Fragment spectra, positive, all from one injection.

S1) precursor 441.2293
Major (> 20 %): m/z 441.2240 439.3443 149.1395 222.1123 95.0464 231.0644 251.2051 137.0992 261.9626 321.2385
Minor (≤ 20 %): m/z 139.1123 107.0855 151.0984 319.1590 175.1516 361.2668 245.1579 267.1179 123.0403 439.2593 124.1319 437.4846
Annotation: Small ions: 149.1395 C5H17N4O+, 139.1123 C9H15O+, 107.0855 C8H11+. No formula scored well. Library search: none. RT = 420 s

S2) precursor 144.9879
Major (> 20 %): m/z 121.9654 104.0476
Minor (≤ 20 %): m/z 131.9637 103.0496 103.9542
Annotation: Likely inorganic or metal-containing ion. A better scan would help confirm this. RT = 595 s

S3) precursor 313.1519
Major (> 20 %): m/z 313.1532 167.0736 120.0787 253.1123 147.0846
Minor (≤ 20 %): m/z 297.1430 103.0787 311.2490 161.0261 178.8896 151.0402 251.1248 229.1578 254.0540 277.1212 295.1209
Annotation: Best ion formula, uncertain: C18H21N2O3+. A better scan would help confirm this. RT = 177 s

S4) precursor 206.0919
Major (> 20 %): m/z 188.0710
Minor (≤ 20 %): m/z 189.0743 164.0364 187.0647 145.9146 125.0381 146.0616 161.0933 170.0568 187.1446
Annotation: Best ion formula, uncertain: C10H12N3O2+. A better scan would help confirm this. Much of the strong signal is not assigned to this ion. RT = 97 s

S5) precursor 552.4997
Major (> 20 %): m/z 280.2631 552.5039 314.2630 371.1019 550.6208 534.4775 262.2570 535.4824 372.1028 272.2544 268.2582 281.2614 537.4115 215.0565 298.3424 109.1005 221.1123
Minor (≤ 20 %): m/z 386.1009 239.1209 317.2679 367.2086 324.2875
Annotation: Best ion formula, uncertain: C34H66NO4+. Much of the strong signal is not assigned to this ion. RT = 506 s

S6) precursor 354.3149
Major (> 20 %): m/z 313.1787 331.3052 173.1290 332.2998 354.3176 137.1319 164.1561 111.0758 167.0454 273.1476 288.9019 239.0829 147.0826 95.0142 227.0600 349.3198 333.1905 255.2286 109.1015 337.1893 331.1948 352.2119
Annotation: Small ions: 137.1319 C10H17+, 109.1015 C8H13+. No formula scored well. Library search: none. RT = 345 s

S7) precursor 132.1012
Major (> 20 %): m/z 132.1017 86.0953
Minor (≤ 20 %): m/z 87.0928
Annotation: Likely formula C6H13NO2 ([M+H]+, ion C6H14NO2+). Likely class: Carboxylic acids and derivatives. A better scan would help confirm this. RT = 165 s.
Structure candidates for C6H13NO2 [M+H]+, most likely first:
- Leucine, CC(C)CC(N)C(=O)O, p=11%
- Isoleucine, CCC(C)C(N)C(=O)O, p=5%
- something else, p=84%
Peaks:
- 86.0953: C5H12N+ loss of CH2O2
- 132.1017: precursor

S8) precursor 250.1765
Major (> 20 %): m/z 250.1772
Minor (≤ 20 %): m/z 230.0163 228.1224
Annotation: Best ion formula, uncertain: C13H25NNaO2+. Another ion of the same compound would help confirm this. RT = 272 s

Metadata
Sample origin: Homo sapiens
MS platform: maXis
Preparation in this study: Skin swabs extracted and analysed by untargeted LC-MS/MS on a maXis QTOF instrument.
Material: skin swab
Clinical group: psoriasis
Study: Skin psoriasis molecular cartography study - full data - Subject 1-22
